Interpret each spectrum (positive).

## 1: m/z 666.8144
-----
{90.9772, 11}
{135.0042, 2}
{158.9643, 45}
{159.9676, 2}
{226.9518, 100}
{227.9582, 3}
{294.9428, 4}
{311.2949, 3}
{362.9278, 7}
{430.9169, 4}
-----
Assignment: Likely inorganic or metal-containing ion. Confidence 0.80. Observed at 11.9 min.

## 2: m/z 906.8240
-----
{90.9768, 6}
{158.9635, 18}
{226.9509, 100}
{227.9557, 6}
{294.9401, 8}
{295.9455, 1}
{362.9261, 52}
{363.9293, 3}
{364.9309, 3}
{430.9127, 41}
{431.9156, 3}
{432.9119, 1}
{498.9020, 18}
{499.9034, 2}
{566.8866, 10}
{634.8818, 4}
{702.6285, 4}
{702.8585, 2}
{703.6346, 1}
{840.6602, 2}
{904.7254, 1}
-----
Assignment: Likely salt cluster ion: C13H13O26Na14+. Confidence 0.90. Observed at 12.0 min.

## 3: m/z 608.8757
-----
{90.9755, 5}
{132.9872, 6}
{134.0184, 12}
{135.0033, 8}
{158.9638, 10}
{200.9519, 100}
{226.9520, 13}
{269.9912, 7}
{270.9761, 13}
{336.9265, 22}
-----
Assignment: Likely inorganic or metal-containing ion. Confidence 0.80. Observed at 12.0 min.

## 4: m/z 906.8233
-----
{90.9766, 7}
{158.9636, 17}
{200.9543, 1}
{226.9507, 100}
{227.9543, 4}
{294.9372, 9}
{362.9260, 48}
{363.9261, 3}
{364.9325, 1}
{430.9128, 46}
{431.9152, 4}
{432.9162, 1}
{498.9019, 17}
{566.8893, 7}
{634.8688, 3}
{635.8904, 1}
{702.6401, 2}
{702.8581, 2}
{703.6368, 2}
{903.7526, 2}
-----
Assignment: Likely salt cluster ion: C13H13O26Na14+. Confidence 0.90. Observed at 12.0 min.

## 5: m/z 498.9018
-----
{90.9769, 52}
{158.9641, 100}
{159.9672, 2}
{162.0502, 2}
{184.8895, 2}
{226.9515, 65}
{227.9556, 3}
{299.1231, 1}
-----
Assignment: Likely salt cluster ion: C7H3O10F6Na6+. Confidence 0.96. Observed at 12.1 min.

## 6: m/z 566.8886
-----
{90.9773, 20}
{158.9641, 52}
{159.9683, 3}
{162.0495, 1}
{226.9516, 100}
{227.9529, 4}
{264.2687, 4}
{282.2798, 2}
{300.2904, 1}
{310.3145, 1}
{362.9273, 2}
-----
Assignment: Likely inorganic or metal-containing ion. Confidence 0.80. Observed at 12.1 min.

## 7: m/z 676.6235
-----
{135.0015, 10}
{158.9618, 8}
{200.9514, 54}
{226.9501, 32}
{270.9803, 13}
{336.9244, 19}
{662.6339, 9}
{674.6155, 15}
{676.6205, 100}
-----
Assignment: Likely inorganic or metal-containing ion. Confidence 0.80. Observed at 12.2 min.

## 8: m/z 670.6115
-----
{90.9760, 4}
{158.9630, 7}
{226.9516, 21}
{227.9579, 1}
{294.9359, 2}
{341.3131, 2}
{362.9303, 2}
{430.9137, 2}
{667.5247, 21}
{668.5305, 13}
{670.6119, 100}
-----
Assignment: The ion is C42H81NNaO3+. This ion alone may not settle the call. Observed at 12.2 min.

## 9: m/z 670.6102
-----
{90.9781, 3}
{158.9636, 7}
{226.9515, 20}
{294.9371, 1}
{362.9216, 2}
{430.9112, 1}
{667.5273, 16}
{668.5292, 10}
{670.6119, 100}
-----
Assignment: The ion is C42H81NNaO3+. This ion alone may not settle the call. Observed at 12.2 min.

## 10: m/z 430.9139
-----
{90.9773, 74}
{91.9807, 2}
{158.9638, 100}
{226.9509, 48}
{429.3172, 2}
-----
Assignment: Likely salt cluster ion: C6H6O12Na7+. Confidence 0.84. Observed at 12.2 min.

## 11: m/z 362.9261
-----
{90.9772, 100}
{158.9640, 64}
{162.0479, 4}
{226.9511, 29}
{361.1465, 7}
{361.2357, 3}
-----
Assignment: Likely inorganic or metal-containing ion. Confidence 0.80. Observed at 12.3 min.

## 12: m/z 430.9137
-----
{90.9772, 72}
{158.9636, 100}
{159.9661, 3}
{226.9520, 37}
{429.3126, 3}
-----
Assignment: Likely salt cluster ion: C6H6O12Na7+. Confidence 0.84. Observed at 12.3 min.

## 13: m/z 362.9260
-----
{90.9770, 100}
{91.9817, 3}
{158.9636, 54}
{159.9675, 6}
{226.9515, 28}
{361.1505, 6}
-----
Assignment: Likely inorganic or metal-containing ion. Confidence 0.80. Observed at 12.3 min.

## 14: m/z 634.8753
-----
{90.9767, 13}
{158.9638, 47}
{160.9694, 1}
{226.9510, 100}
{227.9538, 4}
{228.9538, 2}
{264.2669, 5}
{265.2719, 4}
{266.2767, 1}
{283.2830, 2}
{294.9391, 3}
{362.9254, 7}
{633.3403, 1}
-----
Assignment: Likely inorganic or metal-containing ion. Confidence 0.80. Observed at 12.3 min.

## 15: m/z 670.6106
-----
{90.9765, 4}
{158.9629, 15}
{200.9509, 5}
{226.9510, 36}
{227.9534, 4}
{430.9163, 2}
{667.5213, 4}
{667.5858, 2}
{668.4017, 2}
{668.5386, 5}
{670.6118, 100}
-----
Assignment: Likely inorganic or metal-containing ion. Confidence 0.80. Observed at 12.3 min.

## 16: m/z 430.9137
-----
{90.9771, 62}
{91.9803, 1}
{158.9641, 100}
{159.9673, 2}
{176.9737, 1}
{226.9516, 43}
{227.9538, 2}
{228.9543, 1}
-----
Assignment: Likely salt cluster ion: C6H6O12Na7+. Confidence 0.84. Observed at 12.5 min.

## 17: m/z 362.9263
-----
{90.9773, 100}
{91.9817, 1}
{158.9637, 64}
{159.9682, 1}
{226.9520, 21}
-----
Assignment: Likely salt cluster ion: C5H5O10Na6+. Confidence 0.94. Observed at 12.5 min.

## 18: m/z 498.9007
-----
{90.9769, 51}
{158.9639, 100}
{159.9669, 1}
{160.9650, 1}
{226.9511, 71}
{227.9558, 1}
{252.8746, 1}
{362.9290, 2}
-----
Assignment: Likely salt cluster ion: C7H3O10F6Na6+. Confidence 0.96. Observed at 12.5 min.

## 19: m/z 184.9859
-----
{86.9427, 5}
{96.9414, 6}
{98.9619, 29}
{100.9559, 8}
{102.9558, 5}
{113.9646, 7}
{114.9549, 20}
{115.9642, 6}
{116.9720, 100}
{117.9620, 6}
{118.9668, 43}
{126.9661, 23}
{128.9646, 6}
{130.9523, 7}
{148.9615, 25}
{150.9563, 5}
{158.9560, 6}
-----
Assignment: Likely inorganic or metal-containing ion. Confidence 0.80. Observed at 12.6 min.

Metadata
Organism: Kyphosus vaigiensis
MS platform: maXis
Preparation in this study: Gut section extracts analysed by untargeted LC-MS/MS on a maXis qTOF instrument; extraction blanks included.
Sample metadata: treatment: mixed Sargassum and Gracilaria diet; setting: farmed; material: pyloric caeca
Dataset: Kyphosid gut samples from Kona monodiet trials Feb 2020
